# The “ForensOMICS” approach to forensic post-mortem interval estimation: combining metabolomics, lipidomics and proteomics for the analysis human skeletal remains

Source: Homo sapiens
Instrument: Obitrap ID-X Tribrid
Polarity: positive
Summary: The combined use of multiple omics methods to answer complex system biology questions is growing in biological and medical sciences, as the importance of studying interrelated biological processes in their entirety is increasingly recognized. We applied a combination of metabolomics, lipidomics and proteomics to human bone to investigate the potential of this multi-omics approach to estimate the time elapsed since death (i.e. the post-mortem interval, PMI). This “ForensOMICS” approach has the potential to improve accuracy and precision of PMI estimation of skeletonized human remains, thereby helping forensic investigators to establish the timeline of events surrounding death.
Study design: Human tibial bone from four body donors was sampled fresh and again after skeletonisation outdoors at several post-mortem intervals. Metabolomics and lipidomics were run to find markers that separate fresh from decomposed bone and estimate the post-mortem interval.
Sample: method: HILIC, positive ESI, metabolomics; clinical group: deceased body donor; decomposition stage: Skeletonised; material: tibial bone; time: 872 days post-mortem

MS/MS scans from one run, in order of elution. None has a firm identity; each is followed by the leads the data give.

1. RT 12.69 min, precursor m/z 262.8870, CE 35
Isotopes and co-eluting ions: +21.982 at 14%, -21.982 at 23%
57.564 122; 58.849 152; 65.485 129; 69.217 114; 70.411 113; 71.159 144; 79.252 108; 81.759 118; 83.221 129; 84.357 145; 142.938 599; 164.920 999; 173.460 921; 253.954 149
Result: Likely inorganic or metal-containing ion. This scan alone may not settle the call. Estimated probability 0.78.

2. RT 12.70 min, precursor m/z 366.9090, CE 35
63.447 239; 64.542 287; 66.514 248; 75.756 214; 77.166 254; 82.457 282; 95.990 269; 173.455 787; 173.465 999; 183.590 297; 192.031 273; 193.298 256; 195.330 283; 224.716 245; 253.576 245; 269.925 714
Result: Likely inorganic or metal-containing ion. This scan alone may not settle the call. Estimated probability 0.78. The spectrum may be mixed.

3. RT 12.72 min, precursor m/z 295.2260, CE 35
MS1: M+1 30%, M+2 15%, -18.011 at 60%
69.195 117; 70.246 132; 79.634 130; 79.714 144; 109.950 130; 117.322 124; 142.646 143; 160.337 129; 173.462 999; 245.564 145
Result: Ion formula probably C18H31O3+. This scan alone may not settle the call. Much of the strong signal is not assigned to this ion.

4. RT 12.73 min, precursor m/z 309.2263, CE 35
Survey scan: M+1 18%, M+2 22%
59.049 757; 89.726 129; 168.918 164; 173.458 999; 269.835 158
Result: Tentatively PPG (5), CC(O)COC(C)COC(C)COC(C)COC(C)CO (C15H32O6, [M+H]+). Much of the strong signal is not assigned to this ion.

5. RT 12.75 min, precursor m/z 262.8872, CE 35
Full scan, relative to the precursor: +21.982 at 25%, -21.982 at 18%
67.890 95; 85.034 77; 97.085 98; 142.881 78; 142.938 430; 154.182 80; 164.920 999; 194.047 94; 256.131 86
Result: Likely inorganic or metal-containing ion. This scan alone may not settle the call. Estimated probability 0.78.

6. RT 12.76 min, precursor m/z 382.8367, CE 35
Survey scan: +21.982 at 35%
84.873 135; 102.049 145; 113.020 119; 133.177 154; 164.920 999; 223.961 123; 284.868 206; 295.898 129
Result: Likely inorganic or metal-containing ion. This scan alone may not settle the call. Estimated probability 0.78.

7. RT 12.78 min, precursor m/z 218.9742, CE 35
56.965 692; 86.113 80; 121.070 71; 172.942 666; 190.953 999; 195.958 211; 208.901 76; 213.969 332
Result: Likely inorganic or metal-containing ion. Estimated probability 0.80.

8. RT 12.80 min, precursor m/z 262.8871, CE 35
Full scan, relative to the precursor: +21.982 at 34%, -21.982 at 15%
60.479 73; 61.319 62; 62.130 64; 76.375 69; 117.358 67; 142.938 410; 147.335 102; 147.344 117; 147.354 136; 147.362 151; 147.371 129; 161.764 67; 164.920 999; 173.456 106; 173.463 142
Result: Likely inorganic or metal-containing ion. This scan alone may not settle the call. Estimated probability 0.78.

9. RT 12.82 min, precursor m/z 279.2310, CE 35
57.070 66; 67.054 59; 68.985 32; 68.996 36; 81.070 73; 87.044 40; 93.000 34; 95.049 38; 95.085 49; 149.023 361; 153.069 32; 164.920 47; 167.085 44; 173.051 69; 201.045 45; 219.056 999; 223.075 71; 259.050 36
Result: The ion is C18H31O2+. This ion alone may not settle the call. Much of the strong signal is not assigned to this ion. The spectrum may be mixed.

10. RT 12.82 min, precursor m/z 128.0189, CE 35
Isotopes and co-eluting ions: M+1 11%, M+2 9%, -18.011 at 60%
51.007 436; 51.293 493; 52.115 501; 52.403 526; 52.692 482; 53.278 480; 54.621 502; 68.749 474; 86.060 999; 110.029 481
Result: Likely magnesium adduct ion: MgC3H6NO3+. This scan alone may not settle the call. Estimated probability 0.78.

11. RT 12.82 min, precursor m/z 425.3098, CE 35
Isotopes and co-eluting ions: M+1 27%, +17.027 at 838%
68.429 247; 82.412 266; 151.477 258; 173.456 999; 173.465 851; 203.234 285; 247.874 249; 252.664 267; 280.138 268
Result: Ion formula probably C21H45O8+. This scan alone may not settle the call. Much of the strong signal is not assigned to this ion.

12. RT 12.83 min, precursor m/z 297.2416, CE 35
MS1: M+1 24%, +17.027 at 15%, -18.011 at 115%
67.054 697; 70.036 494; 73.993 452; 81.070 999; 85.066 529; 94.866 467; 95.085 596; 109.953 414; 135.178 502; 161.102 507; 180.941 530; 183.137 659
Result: The ion is C18H33O3+. Much of the strong signal is not assigned to this ion.

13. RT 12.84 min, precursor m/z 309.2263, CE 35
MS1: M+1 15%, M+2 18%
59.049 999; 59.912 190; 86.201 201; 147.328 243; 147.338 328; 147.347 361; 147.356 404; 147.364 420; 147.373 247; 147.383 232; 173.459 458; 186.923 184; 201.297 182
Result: Tentatively PPG (5), CC(O)COC(C)COC(C)COC(C)COC(C)CO (C15H32O6, [M+H]+). Much of the strong signal is not assigned to this ion.

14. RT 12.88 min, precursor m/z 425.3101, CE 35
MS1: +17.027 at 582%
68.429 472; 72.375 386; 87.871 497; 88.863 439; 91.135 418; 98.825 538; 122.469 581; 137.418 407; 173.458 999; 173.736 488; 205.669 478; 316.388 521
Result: Ion formula probably C21H45O8+. This scan alone may not settle the call. Much of the strong signal is not assigned to this ion.

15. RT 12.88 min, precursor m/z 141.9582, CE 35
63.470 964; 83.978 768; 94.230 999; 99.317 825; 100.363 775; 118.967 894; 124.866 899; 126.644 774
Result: Likely inorganic or metal-containing ion. This scan alone may not settle the call. Estimated probability 0.78. The spectrum may be mixed.

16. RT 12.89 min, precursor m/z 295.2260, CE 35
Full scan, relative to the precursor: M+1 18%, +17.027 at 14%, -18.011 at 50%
94.986 510; 99.079 527 (C6H11O+ (C12H20O2 lost)); 151.111 626 (C10H15O+ (C8H16O2 lost)); 233.124 491; 273.876 577; 277.215 999 (C18H29O2+ (H2O lost))
Result: C18H31O3+; most likely C18H30O3 as [M+H]+. No structure assigned. Estimated probability 0.74.

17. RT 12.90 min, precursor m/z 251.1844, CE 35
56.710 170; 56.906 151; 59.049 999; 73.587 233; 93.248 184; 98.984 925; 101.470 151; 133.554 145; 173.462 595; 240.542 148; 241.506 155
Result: The ion is C12H27O5+. This scan alone may not settle the call. Much of the strong signal is not assigned to this ion. The spectrum may be mixed.

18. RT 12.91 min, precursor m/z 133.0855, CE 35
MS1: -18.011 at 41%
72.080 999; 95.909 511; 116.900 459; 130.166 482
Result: C6H13O3+; most likely C6H12O3 as [M+H]+. No structure assigned. Much of the strong signal is not assigned to this ion.

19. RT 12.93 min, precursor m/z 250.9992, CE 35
59.049 999 (C3H7O+ (C3H7Cl2O3P lost)); 63.976 153; 90.883 141; 98.984 695; 198.912 138; 204.928 215; 227.944 143
Result: Ion formula probably C6H14Cl2O4P+. This scan alone may not settle the call. Estimated probability 0.69. The spectrum may be mixed.
Chance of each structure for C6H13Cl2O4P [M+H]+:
- Bis-(1-chloro-2-propyl) phosphate, CC(CCl)OP(=O)(O)OC(C)CCl: 0.33
- other: 0.67

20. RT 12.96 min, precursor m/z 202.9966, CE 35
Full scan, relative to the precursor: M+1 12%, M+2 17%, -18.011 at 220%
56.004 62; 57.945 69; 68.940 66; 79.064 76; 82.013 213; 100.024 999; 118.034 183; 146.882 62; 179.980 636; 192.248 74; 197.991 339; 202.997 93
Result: Likely magnesium adduct ion: MgC4H7N2O4S+. Estimated probability 0.50.

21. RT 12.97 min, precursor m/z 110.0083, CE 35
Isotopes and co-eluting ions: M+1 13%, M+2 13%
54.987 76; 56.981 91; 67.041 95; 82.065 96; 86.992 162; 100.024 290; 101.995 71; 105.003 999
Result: Likely magnesium adduct ion: MgC3H4NO2+. Estimated probability 0.96.

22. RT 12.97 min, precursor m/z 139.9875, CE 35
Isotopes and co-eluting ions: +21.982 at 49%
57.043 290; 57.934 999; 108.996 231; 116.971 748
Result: Likely inorganic or metal-containing ion. Estimated probability 0.65.
